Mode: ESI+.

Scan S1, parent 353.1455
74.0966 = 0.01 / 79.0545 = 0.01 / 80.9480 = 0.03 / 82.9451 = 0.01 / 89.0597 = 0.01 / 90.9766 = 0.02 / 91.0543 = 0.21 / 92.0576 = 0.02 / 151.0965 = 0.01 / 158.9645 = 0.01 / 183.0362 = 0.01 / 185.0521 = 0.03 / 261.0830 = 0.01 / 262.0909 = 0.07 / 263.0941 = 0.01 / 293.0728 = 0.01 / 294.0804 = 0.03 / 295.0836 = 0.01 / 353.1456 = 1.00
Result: [M]+ of C25H22P, probably Benzyltriphenylphosphonium, c1ccc(C[P+](c2ccccc2)(c2ccccc2)c2ccccc2)cc1. tR 4.0 min.

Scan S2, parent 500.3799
57.0340 = 0.11 C3H5O+ / 57.0771 = 0.03 / 59.0496 = 1.00 C3H7O+ / 89.0597 = 0.04 C4H9O2+ (*COC(C)CO) / 90.9766 = 0.03 / 101.0962 = 0.03 / 104.9366 = 0.04 / 117.0913 = 0.27 C6H13O2+ / 133.0865 = 0.03 / 175.1331 = 0.11 C9H19O3+ / 182.0667 = 0.03 / 239.0121 = 0.03 / 317.8101 = 0.04 / 384.6758 = 0.05
Result: [M+NH4]+ of C24H50O9, probably PPG (8), CC(O)COC(C)COC(C)COC(C)COC(C)COC(C)COC(C)COC(C)CO. Class: Organooxygen compounds. (p = 0.71). tR 4.0 min.
Chance of each structure for C24H50O9 [M+NH4]+: PPG (8), CC(O)COC(C)COC(C)COC(C)COC(C)COC(C)COC(C)COC(C)CO (71%) | CC(O)COC(C)COC(C)COC(C)COCC(C)OCC(C)OCC(C)OCC(C)O (6%) | not listed (23%)

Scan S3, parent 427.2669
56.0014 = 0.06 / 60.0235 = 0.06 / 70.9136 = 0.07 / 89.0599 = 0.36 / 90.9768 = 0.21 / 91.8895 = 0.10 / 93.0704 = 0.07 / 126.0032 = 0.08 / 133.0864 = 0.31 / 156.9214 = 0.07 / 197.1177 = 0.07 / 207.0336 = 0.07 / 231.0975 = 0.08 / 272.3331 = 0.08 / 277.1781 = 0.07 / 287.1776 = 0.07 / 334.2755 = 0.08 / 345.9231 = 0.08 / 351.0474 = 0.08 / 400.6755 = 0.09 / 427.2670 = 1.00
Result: Low-mass fragments fit 133.0864 C6H13O3+, 93.0704 C7H9+, 89.0599 C4H9O2+. tR 4.0 min.

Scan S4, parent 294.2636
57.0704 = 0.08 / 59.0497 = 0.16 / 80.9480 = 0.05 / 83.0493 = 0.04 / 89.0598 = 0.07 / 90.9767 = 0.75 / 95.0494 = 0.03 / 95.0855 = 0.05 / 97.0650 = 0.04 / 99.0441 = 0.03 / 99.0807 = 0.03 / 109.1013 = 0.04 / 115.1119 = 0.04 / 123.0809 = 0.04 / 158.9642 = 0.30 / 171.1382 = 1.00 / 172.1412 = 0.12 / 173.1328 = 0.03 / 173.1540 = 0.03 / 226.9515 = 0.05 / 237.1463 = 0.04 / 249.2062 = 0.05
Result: Low-mass fragments fit 89.0598 C4H9O2+, 59.0497 C3H7O+, 57.0704 C4H9+. tR 4.0 min.

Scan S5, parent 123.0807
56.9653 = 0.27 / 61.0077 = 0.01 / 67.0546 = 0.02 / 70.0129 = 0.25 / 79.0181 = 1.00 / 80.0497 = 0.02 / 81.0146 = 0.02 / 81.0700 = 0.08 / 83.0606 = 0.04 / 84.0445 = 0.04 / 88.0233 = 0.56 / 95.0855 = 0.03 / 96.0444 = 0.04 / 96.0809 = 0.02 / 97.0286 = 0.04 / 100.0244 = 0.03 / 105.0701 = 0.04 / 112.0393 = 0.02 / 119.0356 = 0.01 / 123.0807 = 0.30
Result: Likely formula C8H10O ([M+H]+, ion C8H11O+). tR 4.0 min.

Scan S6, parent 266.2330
57.0340 = 0.03 / 57.0704 = 0.13 C4H9+ / 59.0496 = 1.00 C3H7O+ / 60.0530 = 0.03 / 74.0966 = 0.02 / 90.9768 = 0.02 / 95.0856 = 0.02 / 115.1121 = 0.10 C7H15O+ / 117.0913 = 0.04 C6H13O2+ / 123.0808 = 0.02 / 133.1020 = 0.02 / 151.1121 = 0.03 / 159.1167 = 0.02 / 173.1540 = 0.10 C10H21O2+ loss of C3H11NO2 / 174.1570 = 0.02 / 192.1949 = 0.01 / 207.1750 = 0.01 / 221.1546 = 0.02 / 249.1488 = 0.02 / 249.1851 = 0.02 / 249.2062 = 0.06 C13H29O4+ loss of NH3 / 250.1778 = 0.11
Result: Tentatively Tri(propylene glycol) butyl ether, CCCCOCC(C)OCC(C)OCC(C)O or a related isomer (C13H28O4, [M+NH4]+). Class: Organooxygen compounds. (p = 0.54). tR 4.0 min.
Chance of each structure for C13H28O4 [M+NH4]+: Tri(propylene glycol) butyl ether, CCCCOCC(C)OCC(C)OCC(C)O (36%) | 3-[3-(3-butoxypropoxy)propoxy]propan-1-ol, CCCCOCCCOCCCOCCCO (14%) | not listed (50%)

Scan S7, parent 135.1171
72.0812 = 0.19 / 80.0498 = 0.11 / 81.0702 = 0.27 C6H9+ loss of C4H6 / 91.0543 = 0.55 C7H7+ loss of C3H8 / 93.0702 = 0.19 C7H9+ loss of C3H6 / 95.0605 = 1.00 / 95.0858 = 0.38 C7H11+ loss of C3H4 / 96.0446 = 0.12 / 101.1175 = 0.10 / 106.8961 = 0.09 / 107.0610 = 0.15 / 107.0858 = 0.61 C8H11+ loss of C2H4 / 108.0447 = 0.09 / 109.1016 = 0.12 C8H13+ loss of C2H2 / 130.0353 = 0.11 / 135.1174 = 0.24 precursor
Result: Tentatively Carveol, C=C(C)C1CC=C(C)C(O)C1 (C10H16O, [M+H-H2O]+). (p = 0.51). tR 4.0 min.
Chance of each structure for C10H16O [M+H-H2O]+: Carveol, C=C(C)C1CC=C(C)C(O)C1 (51%) | Perillyl alcohol, C=C(C)C1CC=C(CO)CC1 (5%) | not listed (44%)

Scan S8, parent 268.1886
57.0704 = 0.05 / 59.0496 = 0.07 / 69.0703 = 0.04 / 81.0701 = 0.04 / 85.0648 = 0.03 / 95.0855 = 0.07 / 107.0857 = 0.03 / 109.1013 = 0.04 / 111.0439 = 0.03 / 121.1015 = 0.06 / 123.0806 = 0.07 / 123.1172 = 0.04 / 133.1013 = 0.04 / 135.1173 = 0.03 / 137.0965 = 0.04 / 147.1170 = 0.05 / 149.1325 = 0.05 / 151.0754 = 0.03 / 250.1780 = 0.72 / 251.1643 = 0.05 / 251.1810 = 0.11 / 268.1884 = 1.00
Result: Losses from the precursor: H2O to 250.1780. Low-mass fragments fit 69.0703 C5H9+, 59.0496 C3H7O+, 57.0704 C4H9+. Formula candidates: C13H27NNaO3+ (85% of fragment height). tR 4.1 min.

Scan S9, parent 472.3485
69.0702 = 0.07 C5H9+ / 73.0651 = 0.06 C4H9O+ / 85.1014 = 0.33 C6H13+ / 89.0598 = 1.00 C4H9O2+ / 90.0631 = 0.07 / 91.8900 = 0.07 / 97.0649 = 0.05 C6H9O+ / 102.9057 = 0.05 / 118.9056 = 0.05 / 126.1280 = 0.06 / 133.0865 = 0.34 C6H13O3+ / 134.0897 = 0.05 / 140.0685 = 0.06 / 158.0426 = 0.05 / 164.8402 = 0.05 / 173.1537 = 0.09 C10H21O2+ / 177.1124 = 0.11 C8H17O4+ / 223.1829 = 0.05 / 252.8456 = 0.05 / 358.1754 = 0.05 / 407.0356 = 0.05 / 438.0999 = 0.05
Result: Tentatively CCCCCCOCCOCCOCCOCCOCCOCCOCCOCCO (C22H46O9, [M+NH4]+). Class: Organooxygen compounds. (p = 0.55). tR 4.1 min.
Chance of each structure for C22H46O9 [M+NH4]+: CCCCCCOCCOCCOCCOCCOCCOCCOCCOCCO (55%) | CCC(C)CCOCCOCCOCCOCCOCCOCCOCCOCCO (8%) | not listed (37%)

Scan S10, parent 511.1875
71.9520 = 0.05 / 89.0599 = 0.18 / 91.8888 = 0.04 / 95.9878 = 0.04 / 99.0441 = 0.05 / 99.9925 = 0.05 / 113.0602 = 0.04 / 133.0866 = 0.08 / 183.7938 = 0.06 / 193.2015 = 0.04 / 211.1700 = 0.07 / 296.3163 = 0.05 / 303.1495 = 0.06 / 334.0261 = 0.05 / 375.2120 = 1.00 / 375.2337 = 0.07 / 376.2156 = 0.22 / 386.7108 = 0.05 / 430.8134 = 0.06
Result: Low-mass fragments fit 133.0866 C6H13O3+, 89.0599 C4H9O2+. Formula candidates: C25H32N2NaO6S+ (67% of fragment height). tR 4.1 min.

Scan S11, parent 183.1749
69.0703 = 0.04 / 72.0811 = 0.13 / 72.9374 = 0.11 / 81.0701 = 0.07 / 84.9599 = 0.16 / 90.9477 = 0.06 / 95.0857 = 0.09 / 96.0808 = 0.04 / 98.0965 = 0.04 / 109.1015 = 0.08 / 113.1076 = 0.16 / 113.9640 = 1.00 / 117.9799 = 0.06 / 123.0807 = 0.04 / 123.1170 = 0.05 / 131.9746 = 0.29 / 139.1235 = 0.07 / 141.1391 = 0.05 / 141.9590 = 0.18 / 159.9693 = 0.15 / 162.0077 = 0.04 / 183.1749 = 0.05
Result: Best ion formula, uncertain: C12H23O+. This ion alone may not settle the call. Some main peaks are unassigned, so the spectrum may be mixed. tR 4.2 min.

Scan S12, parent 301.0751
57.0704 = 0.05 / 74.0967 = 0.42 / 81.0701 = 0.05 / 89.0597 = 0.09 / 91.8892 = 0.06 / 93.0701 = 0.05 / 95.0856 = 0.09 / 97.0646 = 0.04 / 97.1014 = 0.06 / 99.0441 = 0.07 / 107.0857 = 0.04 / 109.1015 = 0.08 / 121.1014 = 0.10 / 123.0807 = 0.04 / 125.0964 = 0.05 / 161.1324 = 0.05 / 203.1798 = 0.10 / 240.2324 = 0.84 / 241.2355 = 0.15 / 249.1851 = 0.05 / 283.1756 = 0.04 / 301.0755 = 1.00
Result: Low-mass fragments fit 161.1324 C12H17+, 125.0964 C8H13O+, 123.0807 C8H11O+, 121.1014 C9H13+, 109.1015 C8H13+, 107.0857 C8H11+, 99.0441 C5H7O2+, 97.1014 C7H13+, 97.0646 C6H9O+, 95.0856 C7H11+, 93.0701 C7H9+, 89.0597 C4H9O2+, 81.0701 C6H9+, 74.0967 C4H12N+, 57.0704 C4H9+. tR 4.2 min.

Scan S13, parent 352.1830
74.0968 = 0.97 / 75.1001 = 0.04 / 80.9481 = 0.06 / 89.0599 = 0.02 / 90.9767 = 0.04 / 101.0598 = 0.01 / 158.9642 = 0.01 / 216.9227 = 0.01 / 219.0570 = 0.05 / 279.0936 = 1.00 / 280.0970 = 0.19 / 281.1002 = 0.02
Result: Low-mass fragments fit 74.0968 C4H12N+. Formula candidates: C23H27ClN+ (51% of fragment height). tR 4.2 min.

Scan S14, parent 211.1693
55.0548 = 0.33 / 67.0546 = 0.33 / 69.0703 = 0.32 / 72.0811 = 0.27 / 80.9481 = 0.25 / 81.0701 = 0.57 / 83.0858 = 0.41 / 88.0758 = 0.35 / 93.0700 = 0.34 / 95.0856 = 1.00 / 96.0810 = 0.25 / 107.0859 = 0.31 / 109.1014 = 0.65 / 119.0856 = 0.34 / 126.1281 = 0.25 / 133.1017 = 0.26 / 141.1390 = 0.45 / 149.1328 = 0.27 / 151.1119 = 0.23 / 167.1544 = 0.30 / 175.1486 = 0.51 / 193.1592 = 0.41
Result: Losses from the precursor: H2O to 193.1592, 2 H2O to 175.1486. Low-mass fragments fit 167.1544 C10H19N2+, 151.1119 C10H15O+, 149.1328 C11H17+, 141.1390 C8H17N2+, 109.1014 C8H13+, 107.0859 C8H11+, 95.0856 C7H11+, 93.0700 C7H9+, 83.0858 C6H11+, 81.0701 C6H9+, 69.0703 C5H9+, 67.0546 C5H7+. tR 4.2 min.

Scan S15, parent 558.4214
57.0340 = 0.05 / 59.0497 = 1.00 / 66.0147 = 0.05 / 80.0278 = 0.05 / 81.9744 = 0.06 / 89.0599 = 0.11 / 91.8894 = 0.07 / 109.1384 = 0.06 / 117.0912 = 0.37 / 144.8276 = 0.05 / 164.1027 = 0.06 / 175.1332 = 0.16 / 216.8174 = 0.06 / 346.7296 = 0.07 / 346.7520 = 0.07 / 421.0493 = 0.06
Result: Low-mass fragments fit 117.0912 C6H13O2+, 89.0599 C4H9O2+, 59.0497 C3H7O+, 57.0340 C3H5O+. tR 4.2 min.

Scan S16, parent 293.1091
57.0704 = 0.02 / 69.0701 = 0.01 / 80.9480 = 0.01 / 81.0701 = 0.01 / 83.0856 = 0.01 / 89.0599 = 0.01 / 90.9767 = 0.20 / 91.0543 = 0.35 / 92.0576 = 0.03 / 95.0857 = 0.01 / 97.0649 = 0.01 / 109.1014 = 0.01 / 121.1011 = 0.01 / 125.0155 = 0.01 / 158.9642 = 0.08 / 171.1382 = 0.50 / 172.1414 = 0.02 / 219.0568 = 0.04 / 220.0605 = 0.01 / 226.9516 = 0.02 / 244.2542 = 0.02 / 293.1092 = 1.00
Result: Ion formula C19H18OP+; adduct and structure open. tR 4.2 min.

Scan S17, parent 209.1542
57.0705 = 0.11 C4H9+ / 80.9481 = 0.21 / 81.0702 = 0.07 C6H9+ / 84.9598 = 0.16 / 87.0442 = 0.10 C4H7O2+ / 90.9767 = 0.09 / 93.0701 = 0.09 C7H9+ / 95.0492 = 0.06 C6H7O+ / 95.0857 = 0.10 C7H11+ / 107.0857 = 0.09 C8H11+ / 109.0650 = 0.12 C7H9O+ / 109.1014 = 0.09 C8H13+ / 123.0808 = 0.07 C8H11O+ loss of C5H10O / 133.1016 = 0.06 C10H13+ loss of C3H8O2 / 139.1235 = 0.22 / 146.0303 = 0.12 / 151.1121 = 0.09 C10H15O+ loss of C3H6O / 153.0913 = 0.08 C9H13O2+ loss of C4H8 / 167.1545 = 0.14 / 168.0771 = 0.10 / 193.1594 = 0.09 / 209.1541 = 1.00 precursor
Result: Best ion formula, uncertain: C13H21O2+. (p = 0.69). tR 4.3 min.
Chance of each structure for C13H20O2 [M+H]+: CC(=O)C=CC12OC1(C)CCCC2(C)C (30%) | not listed (70%)

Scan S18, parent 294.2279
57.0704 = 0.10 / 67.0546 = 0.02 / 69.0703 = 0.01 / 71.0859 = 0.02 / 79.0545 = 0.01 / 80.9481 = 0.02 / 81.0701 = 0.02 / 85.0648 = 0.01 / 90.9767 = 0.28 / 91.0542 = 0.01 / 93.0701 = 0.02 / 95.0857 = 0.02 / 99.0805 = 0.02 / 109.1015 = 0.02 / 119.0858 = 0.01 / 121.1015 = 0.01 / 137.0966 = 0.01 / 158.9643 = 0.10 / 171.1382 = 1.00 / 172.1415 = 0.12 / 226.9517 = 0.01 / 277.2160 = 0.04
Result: Ion formula C14H32NO5+; adduct and structure open. Some main peaks are unassigned, so the spectrum may be mixed. tR 4.3 min.

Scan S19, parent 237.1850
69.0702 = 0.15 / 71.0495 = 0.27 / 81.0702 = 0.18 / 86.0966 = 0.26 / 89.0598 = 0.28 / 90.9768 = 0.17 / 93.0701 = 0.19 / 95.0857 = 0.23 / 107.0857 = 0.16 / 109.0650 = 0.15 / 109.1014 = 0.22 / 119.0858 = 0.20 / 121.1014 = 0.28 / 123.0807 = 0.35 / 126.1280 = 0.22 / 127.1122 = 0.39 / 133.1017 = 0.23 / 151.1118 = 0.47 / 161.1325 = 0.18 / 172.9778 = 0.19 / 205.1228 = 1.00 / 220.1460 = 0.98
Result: Low-mass fragments fit 161.1325 C12H17+, 151.1118 C10H15O+, 133.1017 C10H13+, 127.1122 C8H15O+, 123.0807 C8H11O+, 121.1014 C9H13+, 119.0858 C9H11+, 109.1014 C8H13+, 109.0650 C7H9O+, 107.0857 C8H11+, 95.0857 C7H11+, 93.0701 C7H9+, 89.0598 C4H9O2+, 86.0966 C5H12N+, 81.0702 C6H9+, 71.0495 C4H7O+, 69.0702 C5H9+. tR 4.3 min.

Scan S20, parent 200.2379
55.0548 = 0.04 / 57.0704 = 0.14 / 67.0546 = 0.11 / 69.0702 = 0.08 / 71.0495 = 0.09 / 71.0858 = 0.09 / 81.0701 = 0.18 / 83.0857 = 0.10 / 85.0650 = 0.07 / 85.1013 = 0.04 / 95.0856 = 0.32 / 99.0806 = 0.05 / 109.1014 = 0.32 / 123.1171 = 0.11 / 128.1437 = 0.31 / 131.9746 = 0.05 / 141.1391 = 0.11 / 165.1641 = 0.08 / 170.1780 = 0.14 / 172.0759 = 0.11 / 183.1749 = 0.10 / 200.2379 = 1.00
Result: Best ion formula, uncertain: C13H30N+. This scan alone may not settle the call. tR 4.3 min.

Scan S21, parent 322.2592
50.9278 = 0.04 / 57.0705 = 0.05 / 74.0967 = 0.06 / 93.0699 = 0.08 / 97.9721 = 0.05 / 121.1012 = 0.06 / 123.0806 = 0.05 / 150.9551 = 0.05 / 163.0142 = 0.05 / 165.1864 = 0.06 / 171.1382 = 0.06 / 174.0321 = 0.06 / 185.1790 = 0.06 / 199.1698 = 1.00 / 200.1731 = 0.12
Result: Likely formula C16H32O5 ([M+NH4]+, ion C16H36NO5+). Some main peaks are unassigned, so the spectrum may be mixed. tR 4.3 min.

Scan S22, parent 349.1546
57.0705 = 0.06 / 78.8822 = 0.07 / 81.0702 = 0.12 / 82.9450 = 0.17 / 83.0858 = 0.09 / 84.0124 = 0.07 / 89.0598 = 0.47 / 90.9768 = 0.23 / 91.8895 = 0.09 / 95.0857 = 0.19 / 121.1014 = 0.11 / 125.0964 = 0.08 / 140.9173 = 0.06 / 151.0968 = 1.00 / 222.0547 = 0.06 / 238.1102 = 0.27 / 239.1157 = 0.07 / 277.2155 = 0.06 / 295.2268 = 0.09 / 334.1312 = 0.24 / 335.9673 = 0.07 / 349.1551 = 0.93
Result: Low-mass fragments fit 151.0968 C6H15O4+, 125.0964 C8H13O+, 121.1014 C9H13+, 95.0857 C7H11+, 89.0598 C4H9O2+, 83.0858 C6H11+, 81.0702 C6H9+, 57.0705 C4H9+. tR 4.4 min.

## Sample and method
Instrument: Q Exactive
Run type: blank
Title: IBD Stool Samples Metabolomics
